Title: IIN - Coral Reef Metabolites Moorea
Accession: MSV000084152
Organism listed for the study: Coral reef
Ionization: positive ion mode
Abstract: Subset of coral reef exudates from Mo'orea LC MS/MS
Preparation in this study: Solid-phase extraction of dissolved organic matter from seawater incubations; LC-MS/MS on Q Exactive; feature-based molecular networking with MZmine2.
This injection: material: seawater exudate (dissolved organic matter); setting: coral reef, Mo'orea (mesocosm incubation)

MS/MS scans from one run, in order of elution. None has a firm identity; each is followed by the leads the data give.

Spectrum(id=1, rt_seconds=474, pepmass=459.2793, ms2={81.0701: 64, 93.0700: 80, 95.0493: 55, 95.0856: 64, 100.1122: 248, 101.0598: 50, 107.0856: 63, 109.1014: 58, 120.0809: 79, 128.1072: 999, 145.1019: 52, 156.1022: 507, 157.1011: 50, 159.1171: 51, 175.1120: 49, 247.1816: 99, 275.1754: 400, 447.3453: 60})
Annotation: Ranked ion formulas (unconfirmed): C25H39N4O2S+, score 0.17. Small ions: 159.1171 C12H15+, 157.1011 C12H13+, 156.1022 C8H14NO2+, 145.1019 C11H13+, 128.1072 C7H14NO+, 120.0809 C8H10N+, 109.1014 C8H13+, 107.0856 C8H11+, 101.0598 C5H9O2+, 100.1122 C6H14N+, 95.0856 C7H11+, 95.0493 C6H7O+, 93.0700 C7H9+, 81.0701 C6H9+.

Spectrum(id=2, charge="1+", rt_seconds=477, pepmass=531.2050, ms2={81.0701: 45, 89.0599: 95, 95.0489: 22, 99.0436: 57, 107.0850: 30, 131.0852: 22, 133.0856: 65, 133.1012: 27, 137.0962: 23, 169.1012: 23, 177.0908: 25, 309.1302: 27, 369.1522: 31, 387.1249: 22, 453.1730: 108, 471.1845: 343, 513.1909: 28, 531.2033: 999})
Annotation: Ion C22H36NaO13+, likely [M+Na]+ of C22H36O13; structure open. (p = 0.84).
Peaks:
  81.0701: C6H9+
  89.0599: C4H9O2+
  95.0489: C6H7O+
  99.0436: C5H7O2+
  107.0850: C8H11+
  131.0852: C10H11+
  133.0856: C6H13O3+
  133.1012: C10H13+
  137.0962: C9H13O+
  169.1012: C13H13+
  177.0908: C11H13O2+
  309.1302: C14H22NaO6+
  369.1522: C16H26NaO8+
  453.1730: C20H30NaO10+ loss of C2H6O3
  471.1845: C20H32NaO11+ loss of C2H4O2
  531.2033: C22H36NaO13+ precursor

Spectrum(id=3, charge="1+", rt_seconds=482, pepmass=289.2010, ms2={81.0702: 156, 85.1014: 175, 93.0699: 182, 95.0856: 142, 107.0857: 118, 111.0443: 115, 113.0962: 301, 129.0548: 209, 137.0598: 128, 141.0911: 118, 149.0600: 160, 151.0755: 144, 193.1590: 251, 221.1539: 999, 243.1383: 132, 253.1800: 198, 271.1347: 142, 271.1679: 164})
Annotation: Tentatively the lipid FA 14:1;O3 methyl ester (C15H28O5, [M+H]+). (p = 0.52).
Peaks:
  81.0702: C6H9+
  85.1014: C6H13+
  93.0699: C7H9+
  95.0856: C7H11+
  107.0857: C8H11+
  111.0443: C6H7O2+
  113.0962: C7H13O+
  129.0548: C6H9O3+
  137.0598: C8H9O2+
  141.0911: C8H13O2+
  149.0600: C9H9O2+
  151.0755: C9H11O2+
  193.1590: C13H21O+ loss of C2H8O4
  221.1539: C14H21O2+ loss of CH8O3
  253.1800: C15H25O3+ loss of 2 H2O

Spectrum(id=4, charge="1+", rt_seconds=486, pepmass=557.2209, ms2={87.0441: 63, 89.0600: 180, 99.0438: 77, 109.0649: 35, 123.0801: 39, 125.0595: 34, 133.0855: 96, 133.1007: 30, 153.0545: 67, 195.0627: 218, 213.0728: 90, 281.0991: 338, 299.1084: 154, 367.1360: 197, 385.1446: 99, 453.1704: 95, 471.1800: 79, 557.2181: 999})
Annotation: [M+Na]+ of C24H38O13; best candidate, uncertain: CC(O)CC(=O)OC(C)CC(=O)OC(C)CC(=O)OC(C)CC(=O)OC(C)CC(=O)OC(C)CC(=O)O. Likely class: Carboxylic acids and derivatives. (p = 0.50).
Structure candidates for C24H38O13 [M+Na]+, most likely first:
  CC(O)CC(=O)OC(C)CC(=O)OC(C)CC(=O)OC(C)CC(=O)OC(C)CC(=O)OC(C)CC(=O)O (0.50)
  none of these (0.50)
Peaks:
  87.0441: C4H7O2+
  89.0600: C4H9O2+
  99.0438: C5H7O2+
  109.0649: C7H9O+
  123.0801: C8H11O+
  125.0595: C7H9O2+
  133.0855: C6H13O3+
  133.1007: C10H13+
  153.0545: C8H9O3+
  195.0627: C8H12NaO4+
  213.0728: C8H14NaO5+
  281.0991: C12H18NaO6+
  367.1360: C16H24NaO8+
  557.2181: C24H38NaO13+ precursor

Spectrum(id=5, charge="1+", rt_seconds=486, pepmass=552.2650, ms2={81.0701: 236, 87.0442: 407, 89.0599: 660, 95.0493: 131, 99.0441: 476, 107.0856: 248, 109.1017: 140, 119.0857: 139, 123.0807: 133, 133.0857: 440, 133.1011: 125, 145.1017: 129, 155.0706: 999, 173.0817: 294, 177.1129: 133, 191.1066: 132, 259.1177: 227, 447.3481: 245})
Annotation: Best ion formula, uncertain: C24H42NO13+. (p = 0.57).
Peaks:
  81.0701: C6H9+
  87.0442: C4H7O2+
  89.0599: C4H9O2+
  95.0493: C6H7O+
  99.0441: C5H7O2+
  107.0856: C8H11+
  109.1017: C8H13+
  119.0857: C9H11+
  123.0807: C8H11O+
  133.0857: C6H13O3+
  133.1011: C10H13+
  145.1017: C11H13+
  155.0706: C8H11O3+
  173.0817: C8H13O4+
  177.1129: C8H17O4+
  191.1066: C12H15O2+
  259.1177: C12H19O6+

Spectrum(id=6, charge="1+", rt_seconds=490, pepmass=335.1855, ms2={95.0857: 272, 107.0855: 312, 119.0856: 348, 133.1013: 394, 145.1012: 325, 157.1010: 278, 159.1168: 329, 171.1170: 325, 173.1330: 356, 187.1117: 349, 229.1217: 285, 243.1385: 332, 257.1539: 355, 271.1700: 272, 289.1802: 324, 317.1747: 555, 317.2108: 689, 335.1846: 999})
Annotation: Composition C19H27O5+; not identified further. (p = 1.00).
Peaks:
  95.0857: C7H11+
  107.0855: C8H11+
  119.0856: C9H11+
  133.1013: C10H13+
  145.1012: C11H13+
  157.1010: C12H13+
  159.1168: C12H15+
  171.1170: C13H15+
  173.1330: C13H17+
  187.1117: C13H15O+
  229.1217: C15H17O2+
  243.1385: C16H19O2+ loss of C3H8O3
  257.1539: C17H21O2+ loss of C2H6O3
  271.1700: C18H23O2+ loss of CH2O2 + H2O
  289.1802: C18H25O3+ loss of CH2O2
  317.1747: C19H25O4+ loss of H2O
  335.1846: C19H27O5+ precursor

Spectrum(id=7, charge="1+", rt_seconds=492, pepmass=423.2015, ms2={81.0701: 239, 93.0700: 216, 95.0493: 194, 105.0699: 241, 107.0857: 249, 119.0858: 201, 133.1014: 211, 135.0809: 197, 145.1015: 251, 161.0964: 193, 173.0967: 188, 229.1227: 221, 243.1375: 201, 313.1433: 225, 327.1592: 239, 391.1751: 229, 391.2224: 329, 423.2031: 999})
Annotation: Ion C22H31O8+, likely [M+H]+ of C22H30O8; structure open. (p = 0.77).
Peaks:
  81.0701: C6H9+
  93.0700: C7H9+
  95.0493: C6H7O+
  105.0699: C8H9+
  107.0857: C8H11+
  119.0858: C9H11+
  133.1014: C10H13+
  135.0809: C9H11O+
  145.1015: C11H13+
  161.0964: C11H13O+
  173.0967: C12H13O+
  229.1227: C15H17O2+
  243.1375: C16H19O2+
  313.1433: C19H21O4+
  327.1592: C20H23O4+ loss of C2H8O4
  391.1751: C21H27O7+ loss of CH4O
  423.2031: C22H31O8+ precursor

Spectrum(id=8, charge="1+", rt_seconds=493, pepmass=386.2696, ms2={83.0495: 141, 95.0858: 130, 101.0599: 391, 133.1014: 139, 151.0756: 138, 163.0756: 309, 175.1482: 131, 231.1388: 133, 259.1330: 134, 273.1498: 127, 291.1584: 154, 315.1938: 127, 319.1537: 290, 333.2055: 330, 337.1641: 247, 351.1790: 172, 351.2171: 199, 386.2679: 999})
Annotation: Best ion formula, uncertain: C24H36NO3+. (p = 0.59).
Peaks:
  83.0495: C5H7O+
  95.0858: C7H11+
  101.0599: C5H9O2+
  133.1014: C10H13+
  151.0756: C9H11O2+
  163.0756: C10H11O2+
  175.1482: C13H19+
  231.1388: C15H19O2+
  259.1330: C16H19O3+
  273.1498: C17H21O3+
  386.2679: C24H36NO3+ precursor

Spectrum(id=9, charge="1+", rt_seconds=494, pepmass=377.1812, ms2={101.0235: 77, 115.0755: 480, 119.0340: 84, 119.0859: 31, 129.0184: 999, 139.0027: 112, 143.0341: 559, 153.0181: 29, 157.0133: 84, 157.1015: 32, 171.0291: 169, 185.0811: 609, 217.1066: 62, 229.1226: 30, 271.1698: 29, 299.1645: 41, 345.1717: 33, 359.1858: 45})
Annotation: Tentatively CCCCOC(=O)CC(O)(CC(=O)OCCCC)C(=O)OCC(=O)OC or a related isomer (C17H28O9, [M+H]+). Likely class: Carboxylic acids and derivatives. (p = 0.51).
Peaks:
  101.0235: C4H5O3+
  115.0755: C6H11O2+
  119.0340: C4H7O4+
  129.0184: C5H5O4+
  143.0341: C6H7O4+
  157.0133: C6H5O5+
  171.0291: C7H7O5+
  185.0811: C9H13O4+
  217.1066: C10H17O5+

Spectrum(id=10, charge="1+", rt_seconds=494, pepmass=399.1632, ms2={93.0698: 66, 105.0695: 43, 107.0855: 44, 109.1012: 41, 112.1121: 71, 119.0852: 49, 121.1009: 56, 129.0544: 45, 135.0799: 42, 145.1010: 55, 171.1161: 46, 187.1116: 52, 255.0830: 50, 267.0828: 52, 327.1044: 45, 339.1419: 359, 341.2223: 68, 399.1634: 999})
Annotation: Ion C17H28NaO9+, likely [M+Na]+ of C17H28O9; structure open. Likely class: Carboxylic acids and derivatives. This ion alone may not settle the call. (p = 0.80).
Peaks:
  93.0698: C7H9+
  105.0695: C8H9+
  107.0855: C8H11+
  109.1012: C8H13+
  119.0852: C9H11+
  121.1009: C9H13+
  129.0544: C6H9O3+
  135.0799: C9H11O+
  145.1010: C11H13+
  171.1161: C13H15+
  187.1116: C13H15O+
  327.1044: C13H20NaO8+ loss of C4H8O
  339.1419: C15H24NaO7+ loss of C2H4O2
  399.1634: C17H28NaO9+ precursor

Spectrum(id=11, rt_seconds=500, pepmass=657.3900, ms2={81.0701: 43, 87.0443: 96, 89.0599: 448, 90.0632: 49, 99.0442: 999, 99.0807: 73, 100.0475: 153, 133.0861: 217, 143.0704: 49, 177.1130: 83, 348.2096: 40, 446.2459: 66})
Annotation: Ion C30H58NO14+, likely [M+NH4]+ of C30H54O14; structure open. The selected precursor is its M+1 isotope peak. (p = 0.87)

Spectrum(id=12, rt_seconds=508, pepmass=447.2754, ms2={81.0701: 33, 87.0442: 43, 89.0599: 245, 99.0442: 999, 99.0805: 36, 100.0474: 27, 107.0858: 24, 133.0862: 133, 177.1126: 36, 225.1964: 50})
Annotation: Ranked ion formulas (unconfirmed): C26H39O6+, score 0.50. Small ions: 133.0862 C6H13O3+, 99.0442 C5H7O2+, 89.0599 C4H9O2+. Commonly read as 89.0599 (polyethylene glycol unit), though other structures fit.

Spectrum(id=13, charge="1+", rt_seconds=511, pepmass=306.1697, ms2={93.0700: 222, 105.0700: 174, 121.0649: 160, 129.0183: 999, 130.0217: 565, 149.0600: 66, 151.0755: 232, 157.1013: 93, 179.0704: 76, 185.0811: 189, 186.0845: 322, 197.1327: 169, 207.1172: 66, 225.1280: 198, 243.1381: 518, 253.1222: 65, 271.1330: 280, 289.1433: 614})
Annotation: Ion C17H24NO4+, likely [M+NH4]+ of C17H20O4; structure open. A better scan would help confirm this. (p = 0.75).
Peaks:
  93.0700: C7H9+
  105.0700: C8H9+
  121.0649: C8H9O+
  129.0183: C5H5O4+
  149.0600: C9H9O2+
  151.0755: C9H11O2+
  157.1013: C12H13+
  179.0704: C10H11O3+
  185.0811: C9H13O4+
  197.1327: C15H17+
  207.1172: C16H15+ loss of CH9NO4
  225.1280: C16H17O+ loss of CH7NO3
  243.1381: C16H19O2+ loss of CH5NO2
  253.1222: C17H17O2+ loss of 2 H2O + NH3
  271.1330: C17H19O3+ loss of H2O + NH3
  289.1433: C17H21O4+ loss of NH3

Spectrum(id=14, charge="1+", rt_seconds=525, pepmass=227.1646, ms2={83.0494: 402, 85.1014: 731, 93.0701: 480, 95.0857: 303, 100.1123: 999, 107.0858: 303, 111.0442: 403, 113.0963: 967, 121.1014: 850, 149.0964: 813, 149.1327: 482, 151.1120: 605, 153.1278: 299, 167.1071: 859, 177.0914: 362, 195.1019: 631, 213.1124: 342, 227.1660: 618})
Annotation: Small ions: 153.1278 C10H17O+, 151.1120 C10H15O+, 149.1327 C11H17+, 121.1014 C9H13+, 113.0963 C7H13O+, 111.0442 C6H7O2+, 107.0858 C8H11+, 95.0857 C7H11+, 93.0701 C7H9+, 85.1014 C6H13+, 83.0494 C5H7O+.

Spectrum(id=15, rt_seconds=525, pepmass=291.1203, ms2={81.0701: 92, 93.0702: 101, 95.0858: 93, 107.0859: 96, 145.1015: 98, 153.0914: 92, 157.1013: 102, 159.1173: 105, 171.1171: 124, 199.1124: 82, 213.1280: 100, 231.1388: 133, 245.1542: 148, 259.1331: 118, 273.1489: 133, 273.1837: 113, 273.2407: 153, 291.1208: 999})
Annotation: Ion C14H20NaO5+, likely [M+Na]+ of C14H20O5; structure open. (p = 0.72).
Peaks:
  81.0701: C6H9+
  93.0702: C7H9+
  95.0858: C7H11+
  107.0859: C8H11+
  145.1015: C11H13+
  153.0914: C9H13O2+
  157.1013: C12H13+
  159.1173: C12H15+
  171.1171: C13H15+
  199.1124: C14H15O+ loss of H5NaO4
  291.1208: C14H20NaO5+ precursor

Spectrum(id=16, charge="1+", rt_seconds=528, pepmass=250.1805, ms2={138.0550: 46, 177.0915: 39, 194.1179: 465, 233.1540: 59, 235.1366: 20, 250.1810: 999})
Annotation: [M+H]+ of C15H23NO2; best candidate, uncertain: 3,5-ditert-butyl-4-hydroxybenzamide, CC(C)(C)c1cc(C(N)=O)cc(C(C)(C)C)c1O. Likely class: Benzene and substituted derivatives. (p = 0.60).
Structure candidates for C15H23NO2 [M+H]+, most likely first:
  3,5-ditert-butyl-4-hydroxybenzamide, CC(C)(C)c1cc(C(N)=O)cc(C(C)(C)C)c1O (0.60)
  2,3-ditert-butyl-4-hydroxybenzamide, CC(C)(C)c1c(O)ccc(C(N)=O)c1C(C)(C)C (0.04)
  none of these (0.36)
Peaks:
  138.0550: C7H8NO2+
  177.0915: C11H13O2+ loss of C4H11N
  194.1179: C11H16NO2+ loss of C4H8
  233.1540: C15H21O2+ loss of NH3
  250.1810: C15H24NO2+ precursor

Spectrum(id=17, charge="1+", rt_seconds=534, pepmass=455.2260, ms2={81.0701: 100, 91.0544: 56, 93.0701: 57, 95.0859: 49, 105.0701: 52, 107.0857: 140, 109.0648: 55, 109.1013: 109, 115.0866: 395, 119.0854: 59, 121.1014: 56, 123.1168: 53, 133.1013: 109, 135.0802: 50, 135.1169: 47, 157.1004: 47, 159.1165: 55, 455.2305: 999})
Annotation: Ranked ion formulas (unconfirmed): C19H31N6O7+, score 0.09. Small ions: 159.1165 C12H15+, 135.1169 C10H15+, 133.1013 C10H13+, 123.1168 C9H15+, 121.1014 C9H13+, 119.0854 C9H11+, 115.0866 C5H11N2O+, 109.1013 C8H13+, 109.0648 C7H9O+, 107.0857 C8H11+, 105.0701 C8H9+, 95.0859 C7H11+, 93.0701 C7H9+, 91.0544 C7H7+, 81.0701 C6H9+.

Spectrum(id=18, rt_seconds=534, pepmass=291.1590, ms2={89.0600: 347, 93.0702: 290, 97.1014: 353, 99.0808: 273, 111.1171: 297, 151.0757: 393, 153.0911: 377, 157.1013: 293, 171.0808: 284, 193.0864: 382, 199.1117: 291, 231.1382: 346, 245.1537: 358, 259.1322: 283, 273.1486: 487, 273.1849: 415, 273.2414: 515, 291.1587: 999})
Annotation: Composition C17H23O4+; not identified further. (p = 0.99).
Peaks:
  93.0702: C7H9+
  97.1014: C7H13+
  99.0808: C6H11O+
  111.1171: C8H15+
  151.0757: C9H11O2+
  153.0911: C9H13O2+
  157.1013: C12H13+
  171.0808: C12H11O+
  193.0864: C11H13O3+ loss of C6H10O
  199.1117: C14H15O+ loss of C3H8O3
  231.1382: C15H19O2+ loss of C2H4O2
  245.1537: C16H21O2+ loss of CH2O2
  259.1322: C16H19O3+ loss of CH4O
  273.1486: C17H21O3+ loss of H2O
  291.1587: C17H23O4+ precursor

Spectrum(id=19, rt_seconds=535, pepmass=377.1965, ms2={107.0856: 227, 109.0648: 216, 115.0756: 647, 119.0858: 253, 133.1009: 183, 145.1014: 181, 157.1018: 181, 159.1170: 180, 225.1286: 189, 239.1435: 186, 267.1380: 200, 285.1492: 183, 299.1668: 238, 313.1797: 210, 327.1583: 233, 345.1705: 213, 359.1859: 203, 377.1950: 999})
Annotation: Ion C21H29O6+, likely [M+H]+ of C21H28O6; structure open. Likely class: Prenol lipids. A better scan would help confirm this. (p = 0.81).
Peaks:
  107.0856: C8H11+
  109.0648: C7H9O+
  115.0756: C6H11O2+
  119.0858: C9H11+
  133.1009: C10H13+
  145.1014: C11H13+
  157.1018: C12H13+
  159.1170: C12H15+
  225.1286: C16H17O+
  239.1435: C17H19O+
  267.1380: C18H19O2+
  285.1492: C18H21O3+ loss of C3H8O3
  313.1797: C20H25O3+ loss of CH2O2 + H2O
  327.1583: C20H23O4+ loss of CH6O2
  345.1705: C20H25O5+ loss of CH4O
  359.1859: C21H27O5+ loss of H2O
  377.1950: C21H29O6+ precursor

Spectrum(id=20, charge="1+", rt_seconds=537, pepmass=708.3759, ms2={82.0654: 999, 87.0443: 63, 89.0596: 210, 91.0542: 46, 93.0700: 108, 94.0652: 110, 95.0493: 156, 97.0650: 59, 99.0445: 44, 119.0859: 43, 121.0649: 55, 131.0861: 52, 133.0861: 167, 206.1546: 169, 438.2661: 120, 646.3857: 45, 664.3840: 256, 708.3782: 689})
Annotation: Ranked ion formulas (unconfirmed): C40H54NO10+, score 0.43. Small ions: 133.0861 C6H13O3+, 131.0861 C10H11+, 121.0649 C8H9O+, 97.0650 C6H9O+, 95.0493 C6H7O+, 94.0652 C6H8N+, 93.0700 C7H9+, 89.0596 C4H9O2+, 87.0443 C4H7O2+, 82.0654 C5H8N+. Commonly read as 133.0861 (polyethylene glycol unit), 89.0596 (polyethylene glycol unit), though other structures fit.

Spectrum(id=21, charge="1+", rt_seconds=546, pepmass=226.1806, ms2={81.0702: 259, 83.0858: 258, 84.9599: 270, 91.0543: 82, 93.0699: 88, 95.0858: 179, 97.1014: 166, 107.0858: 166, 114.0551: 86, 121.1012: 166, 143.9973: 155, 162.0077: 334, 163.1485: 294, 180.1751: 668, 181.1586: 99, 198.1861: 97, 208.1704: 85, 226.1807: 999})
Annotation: Best ion formula, uncertain: C13H24NO2+. (p = 0.80).
Peaks:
  81.0702: C6H9+
  83.0858: C6H11+
  91.0543: C7H7+
  93.0699: C7H9+
  95.0858: C7H11+
  97.1014: C7H13+
  107.0858: C8H11+
  114.0551: C5H8NO2+
  121.1012: C9H13+
  163.1485: C12H19+ loss of CH5NO2
  180.1751: C12H22N+ loss of CH2O2
  181.1586: C12H21O+ loss of CH3NO
  198.1861: C12H24NO+ loss of CO
  208.1704: C13H22NO+ loss of H2O
  226.1807: C13H24NO2+ precursor

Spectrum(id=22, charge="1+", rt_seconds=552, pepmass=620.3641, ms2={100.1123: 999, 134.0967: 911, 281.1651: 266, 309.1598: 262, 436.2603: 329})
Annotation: Small ions: 134.0967 C9H12N+, 100.1123 C6H14N+.

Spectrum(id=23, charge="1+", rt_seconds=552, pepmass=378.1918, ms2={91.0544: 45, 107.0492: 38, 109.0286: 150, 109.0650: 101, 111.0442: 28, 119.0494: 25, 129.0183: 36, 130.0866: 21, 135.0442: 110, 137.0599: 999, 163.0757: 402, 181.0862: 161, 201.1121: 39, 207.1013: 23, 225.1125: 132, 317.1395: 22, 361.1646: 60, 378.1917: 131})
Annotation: [M+NH4]+ of C20H24O6; best candidate, uncertain: Dibenzo-18-crown-6, c1ccc2c(c1)OCCOCCOc1ccccc1OCCOCCO2. Likely class: Organooxygen compounds. (p = 0.69).
Structure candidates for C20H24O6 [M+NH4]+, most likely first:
  Dibenzo-18-crown-6, c1ccc2c(c1)OCCOCCOc1ccccc1OCCOCCO2 (0.69)
  c1ccc2c(c1)OCCOCCOCCOc1ccccc1OCCO2 (0.07)
  none of these (0.24)
Peaks:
  91.0544: C7H7+
  109.0286: C6H5O2+
  109.0650: C7H9O+
  135.0442: C8H7O2+
  137.0599: C8H9O2+
  163.0757: C10H11O2+
  181.0862: C10H13O3+
  225.1125: C12H17O4+
  361.1646: C20H25O6+ loss of NH3
  378.1917: C20H28NO6+ precursor

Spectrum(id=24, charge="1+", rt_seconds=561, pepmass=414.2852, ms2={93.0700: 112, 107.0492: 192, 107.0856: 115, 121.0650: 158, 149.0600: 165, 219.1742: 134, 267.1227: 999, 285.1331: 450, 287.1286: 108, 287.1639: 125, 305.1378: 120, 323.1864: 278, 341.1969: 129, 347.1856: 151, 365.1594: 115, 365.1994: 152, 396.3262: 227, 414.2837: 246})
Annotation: Composition C22H40NO6+; not identified further. A better scan would help confirm this.

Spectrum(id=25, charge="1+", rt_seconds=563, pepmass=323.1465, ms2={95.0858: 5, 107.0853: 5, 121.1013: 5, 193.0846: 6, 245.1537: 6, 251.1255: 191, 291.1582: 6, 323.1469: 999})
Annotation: Best ion formula, uncertain: C15H24NaO6+. (p = 0.69).
Peaks:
  251.1255: C12H20NaO4+ loss of C3H4O2
  323.1469: C15H24NaO6+ precursor
